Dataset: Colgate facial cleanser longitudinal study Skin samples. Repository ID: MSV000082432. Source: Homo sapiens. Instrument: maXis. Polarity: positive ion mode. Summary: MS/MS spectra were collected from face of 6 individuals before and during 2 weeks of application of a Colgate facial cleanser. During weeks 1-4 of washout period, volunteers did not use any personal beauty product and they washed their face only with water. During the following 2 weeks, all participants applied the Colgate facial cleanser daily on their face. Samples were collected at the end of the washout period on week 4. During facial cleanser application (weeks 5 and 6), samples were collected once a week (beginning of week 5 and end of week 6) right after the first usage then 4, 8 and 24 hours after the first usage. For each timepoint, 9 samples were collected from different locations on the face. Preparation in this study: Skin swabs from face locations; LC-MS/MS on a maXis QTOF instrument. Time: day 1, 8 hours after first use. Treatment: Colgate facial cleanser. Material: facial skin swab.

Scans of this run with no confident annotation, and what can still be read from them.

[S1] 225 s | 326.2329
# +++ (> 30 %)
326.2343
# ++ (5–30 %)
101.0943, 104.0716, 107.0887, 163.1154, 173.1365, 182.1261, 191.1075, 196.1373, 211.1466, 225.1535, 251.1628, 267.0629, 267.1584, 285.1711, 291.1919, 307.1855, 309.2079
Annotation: Best ion formula, uncertain: C18H32NO4+.

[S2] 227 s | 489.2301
# +++ (> 30 %)
89.0591 [C4H9O2+], 133.0828, 177.1091, 489.2328 [precursor]
# ++ (5–30 %)
95.0835, 107.0697 [C4H11O3+], 131.0725, 170.0492, 177.0512, 178.1172 [C6H16N3O3+], 199.1238 [C13H15N2+], 219.1163, 221.1401 [C11H17N4O+], 229.0450, 237.0621 [C9H9N4O4+], 283.1739, 377.1802, 487.2519
Annotation: Best ion formula, uncertain: C19H33N6O9+. The call may need more than this one scan. (p = 0.73).
Structure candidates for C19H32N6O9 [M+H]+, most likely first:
CCC(C)C(NC(=O)C(CC(N)=O)NC(=O)C(CCC(=O)O)NC(=O)C(N)CC(N)=O)C(=O)O 0.06
CC(C)CC(NC(=O)C(CC(N)=O)NC(=O)C(CCC(=O)O)NC(=O)C(N)CC(N)=O)C(=O)O (in silico) 0.05
none of these 0.89

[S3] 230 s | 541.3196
# +++ (> 30 %)
133.0849 [C6H13O3+], 177.1121 [C8H17O4+], 215.1277 [C11H19O4+], 523.3068 [C25H47O11+ loss of H2O]
# ++ (5–30 %)
89.0607 [C4H9O2+], 121.0382, 166.0879, 175.1074, 216.1320, 221.1376 [C10H21O5+], 259.1589, 263.1239, 265.1542, 327.1934, 339.1987 [C15H31O8+], 347.2008, 538.3405, 539.3299
Annotation: Best ion formula, uncertain: C25H49O12+. This scan alone may not settle the call. (p = 0.78).
Structure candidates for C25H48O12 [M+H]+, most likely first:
C#CCOCCOCCOCCOCCOCCOCCOCCOCCOCCOCCOCCO 0.14
none of these 0.86

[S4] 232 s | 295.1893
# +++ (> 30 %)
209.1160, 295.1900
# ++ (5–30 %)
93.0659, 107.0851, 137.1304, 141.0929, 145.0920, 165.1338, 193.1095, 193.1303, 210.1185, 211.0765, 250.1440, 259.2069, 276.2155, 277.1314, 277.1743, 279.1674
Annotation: Best ion formula, uncertain: C17H27O4+. This scan alone may not settle the call.

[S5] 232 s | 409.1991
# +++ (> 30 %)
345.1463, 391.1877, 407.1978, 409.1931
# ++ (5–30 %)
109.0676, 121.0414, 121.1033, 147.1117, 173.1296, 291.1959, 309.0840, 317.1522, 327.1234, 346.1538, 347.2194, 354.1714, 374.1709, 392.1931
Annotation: Neutral losses: H2O to 391.1877. Small ions: 147.1117 C6H15N2O2+.

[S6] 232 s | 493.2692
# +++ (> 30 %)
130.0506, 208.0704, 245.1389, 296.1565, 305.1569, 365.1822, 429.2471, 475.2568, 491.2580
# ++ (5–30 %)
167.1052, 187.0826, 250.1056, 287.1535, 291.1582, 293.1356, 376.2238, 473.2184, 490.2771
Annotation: Neutral losses: H2O to 475.2568.

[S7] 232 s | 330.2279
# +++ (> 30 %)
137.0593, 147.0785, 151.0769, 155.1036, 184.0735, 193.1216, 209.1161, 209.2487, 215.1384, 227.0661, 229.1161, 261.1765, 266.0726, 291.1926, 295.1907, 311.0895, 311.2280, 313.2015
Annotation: Neutral losses: NH3 to 313.2015, H2O + NH3 to 295.1907.

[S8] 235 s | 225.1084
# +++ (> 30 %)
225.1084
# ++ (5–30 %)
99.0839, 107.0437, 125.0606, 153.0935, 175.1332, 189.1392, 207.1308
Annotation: Best ion formula, uncertain: C10H18NaO4+. This scan alone may not settle the call.

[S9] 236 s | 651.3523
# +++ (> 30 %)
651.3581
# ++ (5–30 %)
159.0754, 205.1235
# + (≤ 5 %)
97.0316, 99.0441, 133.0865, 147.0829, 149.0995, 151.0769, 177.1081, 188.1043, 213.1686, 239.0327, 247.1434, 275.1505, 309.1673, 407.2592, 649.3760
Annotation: Best ion formula, uncertain: C29H56NaO14+. Another ion of the same compound would help confirm this.

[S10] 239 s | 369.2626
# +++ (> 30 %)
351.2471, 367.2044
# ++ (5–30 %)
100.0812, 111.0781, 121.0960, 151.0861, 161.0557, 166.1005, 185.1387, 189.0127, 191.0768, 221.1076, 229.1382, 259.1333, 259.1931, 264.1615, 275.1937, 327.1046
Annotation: Best ion formula, uncertain: C21H37O5+. This scan alone may not settle the call. Some main peaks are unassigned, so the spectrum may be mixed.

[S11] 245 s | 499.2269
# +++ (> 30 %)
261.1080 [C13H18NaO4+]
# ++ (5–30 %)
81.0683, 135.1003 [C6H15O3+], 137.0592 [C8H9O2+], 143.0933, 162.0655, 187.1049, 192.0829, 199.1392, 226.0733, 262.1119, 273.1100, 305.0210, 340.0514, 481.2491, 483.3107, 497.2306, 497.2737
Annotation: Best ion formula, uncertain: C26H36NaO8+. This scan alone may not settle the call. (p = 0.78)

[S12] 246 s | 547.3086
# +++ (> 30 %)
285.1484 [C18H21O3+]
# ++ (5–30 %)
87.0490, 133.0868 [C6H13O3+], 134.0842, 138.1000, 166.0771, 175.1140, 180.0854 [C6H14NO5+], 263.1258, 283.1676, 286.1504, 301.1749 [C14H25N2O5+], 309.1339 [C16H21O6+], 309.1610, 309.2057 [C18H29O4+], 435.2315, 493.2982 [C20H41N6O8+ loss of C3H2O], 545.2952
Annotation: Best ion formula, uncertain: C23H43N6O9+. The call may need more than this one scan. (p = 0.56)

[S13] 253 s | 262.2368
# +++ (> 30 %)
262.2376 [precursor]
# ++ (5–30 %)
214.2148 [C13H28NO+ loss of CH4O2]
# + (≤ 5 %)
88.0787, 118.0853 [C5H12NO2+], 122.0821 [C4H12NO3+], 191.0873, 215.2191, 218.1301, 227.0699, 244.1331, 244.2222, 245.0843
Annotation: Composition C14H32NO3+; not identified further. This scan alone may not settle the call. (p = 0.91).
Structure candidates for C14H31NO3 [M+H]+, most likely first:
N,N-bis(2-hydroxyethyl)decan-1-amine oxide, CCCCCCCCCC[N+]([O-])(CCO)CCO 0.11
none of these 0.89

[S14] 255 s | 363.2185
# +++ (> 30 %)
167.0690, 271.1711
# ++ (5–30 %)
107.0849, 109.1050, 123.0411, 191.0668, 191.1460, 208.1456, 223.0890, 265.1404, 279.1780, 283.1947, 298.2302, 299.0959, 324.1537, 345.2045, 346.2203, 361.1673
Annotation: Best ion formula, uncertain: C21H31O5+. This scan alone may not settle the call.

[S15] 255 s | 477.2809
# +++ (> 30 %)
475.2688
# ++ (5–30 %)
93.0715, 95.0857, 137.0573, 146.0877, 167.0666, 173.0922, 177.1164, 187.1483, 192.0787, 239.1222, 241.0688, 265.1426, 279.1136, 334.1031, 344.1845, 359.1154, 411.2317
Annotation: Small ions: 95.0857 C7H11+.
